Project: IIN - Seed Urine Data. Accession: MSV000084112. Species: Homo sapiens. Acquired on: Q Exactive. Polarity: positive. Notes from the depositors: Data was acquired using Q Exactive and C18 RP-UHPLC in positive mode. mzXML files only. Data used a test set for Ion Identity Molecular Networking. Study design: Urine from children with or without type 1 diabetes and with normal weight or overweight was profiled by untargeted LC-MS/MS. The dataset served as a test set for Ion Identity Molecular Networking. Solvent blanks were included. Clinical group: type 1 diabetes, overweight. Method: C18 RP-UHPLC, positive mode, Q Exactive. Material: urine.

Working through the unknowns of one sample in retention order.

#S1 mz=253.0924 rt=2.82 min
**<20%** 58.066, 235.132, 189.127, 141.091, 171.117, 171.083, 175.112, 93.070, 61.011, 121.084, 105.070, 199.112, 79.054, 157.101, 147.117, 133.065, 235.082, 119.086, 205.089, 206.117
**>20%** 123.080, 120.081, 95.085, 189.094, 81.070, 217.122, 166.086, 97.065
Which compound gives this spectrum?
Formula candidates: C10H13N4O4+ (61% of fragment height). Top candidate: [M+H]+ of C10H12N4O4. Under C10H13N4O4+: fragments: 235.082 C10H11N4O3+, 166.086 C9H12NO2+, 141.091 C8H13O2+, 123.080 C8H11O+, 120.081 C8H10N+, 105.070 C8H9+, 97.065 C6H9O+, 95.085 C7H11+, 93.070 C7H9+, 81.070 C6H9+, 79.054 C6H7+, 58.066 C3H8N+. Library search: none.

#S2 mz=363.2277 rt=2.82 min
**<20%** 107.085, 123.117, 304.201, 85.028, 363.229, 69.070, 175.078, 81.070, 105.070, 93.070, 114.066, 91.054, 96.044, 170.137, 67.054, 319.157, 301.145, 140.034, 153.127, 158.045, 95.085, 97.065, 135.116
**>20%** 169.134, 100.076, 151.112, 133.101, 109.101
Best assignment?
By mass alone: 169.134 C9H17N2O+, 151.112 C10H15O+, 133.101 C10H13+, 123.117 C9H15+, 114.066 C4H8N3O+, 109.101 C8H13+, 107.085 C8H11+, 105.070 C8H9+, 100.076 C5H10NO+, 93.070 C7H9+, 85.028 C4H5O2+, 81.070 C6H9+, 69.070 C5H9+. Formula candidates: C20H31N2O4+ (84% of fragment height). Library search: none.

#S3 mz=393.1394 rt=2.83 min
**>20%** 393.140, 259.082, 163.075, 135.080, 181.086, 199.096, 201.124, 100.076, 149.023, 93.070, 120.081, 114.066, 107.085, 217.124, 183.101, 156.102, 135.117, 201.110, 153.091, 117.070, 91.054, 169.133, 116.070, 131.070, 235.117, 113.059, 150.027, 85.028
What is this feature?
By mass alone: 169.133 C9H17N2O+, 156.102 C8H14NO2+, 135.117 C10H15+, 135.080 C9H11O+, 120.081 C8H10N+, 117.070 C9H9+, 116.070 C5H10NO2+, 114.066 C4H8N3O+, 113.059 C6H9O2+, 107.085 C8H11+, 100.076 C5H10NO+, 93.070 C7H9+, 91.054 C7H7+, 85.028 C4H5O2+. Often a marker: 120.081 (phenylalanine immonium), 91.054 (benzyl or tropylium); isomers are possible. Formula candidates: C17H21N4O7+ (96% of fragment height). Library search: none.

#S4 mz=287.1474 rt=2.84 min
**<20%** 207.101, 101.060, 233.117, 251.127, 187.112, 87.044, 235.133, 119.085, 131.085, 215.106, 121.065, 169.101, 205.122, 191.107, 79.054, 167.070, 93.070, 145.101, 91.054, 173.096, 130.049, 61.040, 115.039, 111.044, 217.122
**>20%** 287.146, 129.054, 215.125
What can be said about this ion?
Ion C12H24NaO6+, likely [M+Na]+ of C12H24O6; structure open. A better scan would help confirm this. (p = 0.71).
Candidates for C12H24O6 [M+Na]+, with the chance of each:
0.08 3-[2-[2-(2-propoxyethoxy)ethoxy]ethoxy]propanoic acid, CCCOCCOCCOCCOCCC(=O)O
0.03 2-hexoxy-6-(hydroxymethyl)oxane-3,4,5-triol, CCCCCCOC1OC(CO)C(O)C(O)C1O
0.89 not listed
Assigned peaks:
287.146 C12H24NaO6+ precursor
215.125 C9H20NaO4+ loss of C3H4O2
191.107 C12H15O2+ loss of H9NaO4
167.070 C9H11O3+ loss of C3H13NaO3
145.101 C11H13+ loss of CH11NaO6
131.085 C10H11+ loss of C2H13NaO6
129.054 C6H9O3+ loss of C6H15NaO3
121.065 C8H9O+ loss of C4H15NaO5
119.085 C9H11+ loss of C3H13NaO6
115.039 C5H7O3+ loss of C7H17NaO3
111.044 C6H7O2+ loss of C6H17NaO4
101.060 C5H9O2+ loss of C7H15NaO4
93.070 C7H9+ loss of C5H15NaO6
91.054 C7H7+ loss of C5H17NaO6
87.044 C4H7O2+
79.054 C6H7+

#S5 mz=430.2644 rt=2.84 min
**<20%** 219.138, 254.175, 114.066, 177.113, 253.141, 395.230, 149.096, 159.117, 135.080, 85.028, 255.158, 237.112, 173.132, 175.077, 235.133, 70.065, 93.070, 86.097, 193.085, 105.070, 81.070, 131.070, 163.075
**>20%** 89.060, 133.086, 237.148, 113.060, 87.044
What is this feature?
Ion C18H40NO10+, likely [M+NH4]+ of C18H36O10; structure open. A better scan would help confirm this. (p = 0.85).
Candidates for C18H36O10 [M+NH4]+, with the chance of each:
0.07 O=C(O)CCCOCCOCCOCCOCCOCCOCCOCCO (in silico)
0.06 COC(=O)CCOCCOCCOCCOCCOCCOCCOCCO
0.03 O=CCOCCOCCOCCOCCOCCOCCOCCOCCO (in silico)
0.84 not listed
Assigned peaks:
235.133 C14H19O3+ loss of C4H21NO7
219.138 C14H19O2+
177.113 C8H17O4+
173.132 C13H17+
159.117 C12H15+
149.096 C10H13O+
135.080 C9H11O+
133.086 C6H13O3+
113.060 C6H9O2+
105.070 C8H9+
93.070 C7H9+
89.060 C4H9O2+
87.044 C4H7O2+
85.028 C4H5O2+

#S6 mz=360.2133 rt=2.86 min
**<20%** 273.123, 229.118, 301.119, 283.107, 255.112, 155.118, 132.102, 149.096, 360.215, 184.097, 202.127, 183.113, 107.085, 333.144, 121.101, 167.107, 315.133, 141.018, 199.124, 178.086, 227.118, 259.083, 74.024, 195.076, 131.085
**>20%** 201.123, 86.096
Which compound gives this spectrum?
Tentatively Asp-Ile-Ile, CCC(C)C(NC(=O)C(NC(=O)C(N)CC(=O)O)C(C)CC)C(=O)O or a related isomer (C16H29N3O6, [M+H]+). (p = 0.51).
Assigned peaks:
360.215 C16H30N3O6+ precursor
229.118 C10H17N2O4+ loss of C6H13NO2
201.123 C9H17N2O3+ loss of C7H13NO3
184.097 C9H14NO3+ loss of C7H16N2O3
183.113 C9H15N2O2+ loss of C7H15NO4
155.118 C8H15N2O+
149.096 C10H13O+
132.102 C6H14NO2+
86.096 C5H12N+

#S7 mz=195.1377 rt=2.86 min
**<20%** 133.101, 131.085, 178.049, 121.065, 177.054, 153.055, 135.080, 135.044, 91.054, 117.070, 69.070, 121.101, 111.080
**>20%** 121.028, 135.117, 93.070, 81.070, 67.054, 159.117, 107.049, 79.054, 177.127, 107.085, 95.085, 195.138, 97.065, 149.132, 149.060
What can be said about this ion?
Ion formula C12H19O2+; adduct and structure open. (p = 1.00).
Assigned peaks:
195.138 C12H19O2+ precursor
177.127 C12H17O+ loss of H2O
159.117 C12H15+ loss of 2 H2O
149.132 C11H17+ loss of CH2O2
135.117 C10H15+ loss of C2H4O2
135.080 C9H11O+ loss of C3H8O
133.101 C10H13+ loss of C2H6O2
131.085 C10H11+ loss of C2H8O2
121.101 C9H13+ loss of C3H6O2
121.065 C8H9O+ loss of C4H10O
117.070 C9H9+ loss of C3H10O2
111.080 C7H11O+ loss of C5H8O
107.085 C8H11+ loss of C4H8O2
107.049 C7H7O+ loss of C5H12O
97.065 C6H9O+ loss of C6H10O
95.085 C7H11+ loss of C5H8O2
93.070 C7H9+ loss of C5H10O2
91.054 C7H7+ loss of C5H12O2
81.070 C6H9+ loss of C6H10O2
79.054 C6H7+ loss of C6H12O2
69.070 C5H9+ loss of C7H10O2
67.054 C5H7+ loss of C7H12O2

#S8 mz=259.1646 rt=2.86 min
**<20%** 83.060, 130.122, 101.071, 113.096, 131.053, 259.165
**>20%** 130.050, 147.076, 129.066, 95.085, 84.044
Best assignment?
Tentatively 4-methylhexanoylglutamine, CCC(C)CCC(=O)NC(CCC(N)=O)C(=O)O or a related isomer (C12H22N2O4, [M+H]+). Likely class: Carboxylic acids and derivatives. (p = 0.53).
Candidates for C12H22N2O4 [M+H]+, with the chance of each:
0.30 Gln-C7:0, CCCCCCC(=O)NC(CCC(N)=O)C(=O)O
0.14 4-methylhexanoylglutamine, CCC(C)CCC(=O)NC(CCC(N)=O)C(=O)O
0.04 CC(C)CCCC(=O)NC(CCC(N)=O)C(=O)O (in silico)
0.52 not listed
Assigned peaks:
259.165 C12H23N2O4+ precursor
147.076 C5H11N2O3+ loss of C7H12O
130.122 C7H16NO+ loss of C5H7NO3
130.050 C5H8NO3+ loss of C7H15NO
129.066 C5H9N2O2+ loss of C7H14O2
101.071 C4H9N2O+ loss of C8H14O3
95.085 C7H11+ loss of C5H12N2O4
84.044 C4H6NO+ loss of C8H17NO3
83.060 C4H7N2+ loss of C8H16O4

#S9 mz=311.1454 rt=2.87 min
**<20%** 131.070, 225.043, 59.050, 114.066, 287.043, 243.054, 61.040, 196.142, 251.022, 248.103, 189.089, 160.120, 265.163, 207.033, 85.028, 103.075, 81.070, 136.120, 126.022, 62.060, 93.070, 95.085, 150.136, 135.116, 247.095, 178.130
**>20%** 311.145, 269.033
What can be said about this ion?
Tentative composition C14H24NaO6+. A better scan would help confirm this.

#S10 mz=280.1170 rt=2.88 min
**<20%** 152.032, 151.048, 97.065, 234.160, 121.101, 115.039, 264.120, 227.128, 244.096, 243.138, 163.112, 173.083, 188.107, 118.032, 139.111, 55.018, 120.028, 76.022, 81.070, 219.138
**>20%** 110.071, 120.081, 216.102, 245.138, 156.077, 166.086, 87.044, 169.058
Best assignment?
Ion formula C14H18NO5+; adduct and structure open.

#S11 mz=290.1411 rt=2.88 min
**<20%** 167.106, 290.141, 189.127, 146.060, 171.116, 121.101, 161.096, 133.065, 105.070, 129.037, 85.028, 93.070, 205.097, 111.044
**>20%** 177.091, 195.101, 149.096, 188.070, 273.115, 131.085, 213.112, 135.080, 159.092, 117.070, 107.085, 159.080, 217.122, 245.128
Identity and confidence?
Precursor loses NH3 to 273.115. By mass alone: 171.116 C13H15+, 159.092 C10H11N2+, 131.085 C10H11+, 121.101 C9H13+, 117.070 C9H9+, 111.044 C6H7O2+, 107.085 C8H11+, 105.070 C8H9+, 93.070 C7H9+, 85.028 C4H5O2+. Often a marker: 159.092 (tryptophan immonium); isomers are possible. Formula candidates: C13H24NO4S+ (77% of fragment height). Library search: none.

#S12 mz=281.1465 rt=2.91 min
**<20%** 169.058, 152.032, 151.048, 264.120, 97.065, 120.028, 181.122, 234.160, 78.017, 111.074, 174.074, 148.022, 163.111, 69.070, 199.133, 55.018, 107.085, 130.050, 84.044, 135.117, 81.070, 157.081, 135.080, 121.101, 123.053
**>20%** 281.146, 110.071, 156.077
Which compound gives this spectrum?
Ion formula C12H22N2NaO4+; adduct and structure open.

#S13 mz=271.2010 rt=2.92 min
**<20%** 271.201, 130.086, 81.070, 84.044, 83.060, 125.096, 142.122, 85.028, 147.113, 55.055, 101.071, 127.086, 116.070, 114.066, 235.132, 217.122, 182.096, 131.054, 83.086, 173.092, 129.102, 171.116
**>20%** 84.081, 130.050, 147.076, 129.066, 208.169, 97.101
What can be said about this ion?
Tentative composition C14H27N2O3+. (p = 0.51).
Assigned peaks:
271.201 C14H27N2O3+ precursor
208.169 C13H22NO+ loss of CH5NO2
147.113 C6H15N2O2+ loss of C8H12O
147.076 C5H11N2O3+ loss of C9H16
142.122 C8H16NO+ loss of C6H11NO2
130.086 C6H12NO2+ loss of C8H15NO
130.050 C5H8NO3+ loss of C9H19N
129.066 C5H9N2O2+ loss of C9H18O
127.086 C6H11N2O+ loss of C8H16O2
125.096 C8H13O+ loss of C6H14N2O2
116.070 C5H10NO2+ loss of C9H17NO
101.071 C4H9N2O+ loss of C10H18O2
97.101 C7H13+ loss of C7H14N2O3
85.028 C4H5O2+ loss of C10H22N2O
84.081 C5H10N+ loss of C9H17NO3
84.044 C4H6NO+ loss of C10H21NO2
83.060 C4H7N2+ loss of C10H20O3
81.070 C6H9+ loss of C8H18N2O3
55.055 C4H7+

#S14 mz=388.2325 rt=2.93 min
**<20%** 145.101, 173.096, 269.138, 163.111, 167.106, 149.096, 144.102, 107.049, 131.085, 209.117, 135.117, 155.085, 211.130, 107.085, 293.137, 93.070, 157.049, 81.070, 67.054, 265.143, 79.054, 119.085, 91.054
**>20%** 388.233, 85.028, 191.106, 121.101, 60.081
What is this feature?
Ion C19H34NO7+, likely [M+H]+ of C19H33NO7; structure open. (p = 0.97).
Assigned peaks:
388.233 C19H34NO7+ precursor
293.137 C16H21O5+ loss of C3H13NO2
269.138 C14H21O5+ loss of C5H13NO2
209.117 C12H17O3+ loss of C7H17NO4
191.106 C12H15O2+ loss of C7H19NO5
173.096 C12H13O+
167.106 C10H15O2+
163.111 C11H15O+
157.049 C7H9O4+
155.085 C12H11+
149.096 C10H13O+
145.101 C11H13+
144.102 C7H14NO2+
135.117 C10H15+
131.085 C10H11+
121.101 C9H13+
107.085 C8H11+
107.049 C7H7O+
93.070 C7H9+
85.028 C4H5O2+
81.070 C6H9+
67.054 C5H7+
60.081 C3H10N+

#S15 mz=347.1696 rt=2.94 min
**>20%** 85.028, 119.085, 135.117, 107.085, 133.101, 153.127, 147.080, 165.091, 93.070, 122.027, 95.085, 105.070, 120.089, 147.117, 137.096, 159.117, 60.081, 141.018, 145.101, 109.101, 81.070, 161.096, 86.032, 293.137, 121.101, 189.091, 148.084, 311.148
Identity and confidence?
Ion C16H27O8+, likely [M+H]+ of C16H26O8; structure open. (p = 0.84).
Assigned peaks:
311.148 C16H23O6+ loss of 2 H2O
293.137 C16H21O5+ loss of 3 H2O
189.091 C12H13O2+ loss of C4H14O6
165.091 C10H13O2+ loss of C6H14O6
161.096 C11H13O+ loss of C5H14O7
159.117 C12H15+ loss of C4H12O8
153.127 C10H17O+ loss of C6H10O7
147.117 C11H15+
147.080 C10H11O+
145.101 C11H13+
141.018 C6H5O4+
137.096 C9H13O+
135.117 C10H15+
133.101 C10H13+
121.101 C9H13+
119.085 C9H11+
109.101 C8H13+
107.085 C8H11+
105.070 C8H9+
95.085 C7H11+
93.070 C7H9+
85.028 C4H5O2+
81.070 C6H9+

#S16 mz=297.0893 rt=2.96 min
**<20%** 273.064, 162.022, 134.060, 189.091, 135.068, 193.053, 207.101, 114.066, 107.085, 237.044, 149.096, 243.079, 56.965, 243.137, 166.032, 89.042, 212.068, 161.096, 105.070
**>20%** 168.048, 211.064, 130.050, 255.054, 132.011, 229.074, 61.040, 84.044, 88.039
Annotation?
Precursor loses C5H7NO3 to 168.048. By mass alone: 149.096 C10H13O+, 130.050 C5H8NO3+, 107.085 C8H11+, 88.039 C3H6NO2+, 84.044 C4H6NO+. Often a marker: 84.044 (glutamate or glutamine fragment); isomers are possible. No formula scored well. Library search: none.

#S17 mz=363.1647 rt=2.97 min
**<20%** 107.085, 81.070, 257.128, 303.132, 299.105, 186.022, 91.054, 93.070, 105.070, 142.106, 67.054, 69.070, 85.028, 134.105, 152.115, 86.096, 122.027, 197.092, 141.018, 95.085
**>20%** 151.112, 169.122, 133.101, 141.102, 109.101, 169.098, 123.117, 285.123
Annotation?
Tentative composition C16H27O9+. (p = 0.78).
Assigned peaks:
169.122 C10H17O2+ loss of C6H10O7
151.112 C10H15O+
141.018 C6H5O4+
133.101 C10H13+
123.117 C9H15+
109.101 C8H13+
107.085 C8H11+
105.070 C8H9+
95.085 C7H11+
93.070 C7H9+
91.054 C7H7+
85.028 C4H5O2+
81.070 C6H9+
69.070 C5H9+
67.054 C5H7+

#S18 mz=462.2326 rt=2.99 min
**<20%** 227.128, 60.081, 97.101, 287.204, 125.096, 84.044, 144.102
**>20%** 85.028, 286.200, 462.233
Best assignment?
Ion C21H36NO10+, likely [M+H]+ of C21H35NO10; structure open. (p = 0.86).
Assigned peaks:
462.233 C21H36NO10+ precursor
286.200 C15H28NO4+ loss of C6H8O6
227.128 C12H19O4+
97.101 C7H13+
85.028 C4H5O2+
60.081 C3H10N+

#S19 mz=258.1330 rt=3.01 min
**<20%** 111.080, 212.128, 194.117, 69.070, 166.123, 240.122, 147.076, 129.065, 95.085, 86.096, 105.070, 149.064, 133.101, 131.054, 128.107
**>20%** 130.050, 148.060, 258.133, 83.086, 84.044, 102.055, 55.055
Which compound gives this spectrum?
Tentatively 2-[[(E)-hept-2-enoyl]amino]pentanedioic acid, CCCCC=CC(=O)NC(CCC(=O)O)C(=O)O or a related isomer (C12H19NO5, [M+H]+). (p = 0.51).
Candidates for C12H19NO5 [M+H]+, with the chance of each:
0.41 2-[[(E)-hept-2-enoyl]amino]pentanedioic acid, CCCCC=CC(=O)NC(CCC(=O)O)C(=O)O
0.05 2-(cyclohexanecarbonylamino)pentanedioic acid, O=C(O)CCC(NC(=O)C1CCCCC1)C(=O)O
0.54 not listed
Assigned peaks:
258.133 C12H20NO5+ precursor
240.122 C12H18NO4+ loss of H2O
212.128 C11H18NO3+ loss of CH2O2
194.117 C11H16NO2+ loss of CH2O2 + H2O
166.123 C10H16NO+ loss of C2H4O4
148.060 C5H10NO4+ loss of C7H10O
130.050 C5H8NO3+ loss of C7H12O2
111.080 C7H11O+ loss of C5H9NO4
102.055 C4H8NO2+ loss of C8H12O3
84.044 C4H6NO+ loss of C8H14O4
83.086 C6H11+ loss of C6H9NO5
69.070 C5H9+ loss of C7H11NO5
55.055 C4H7+
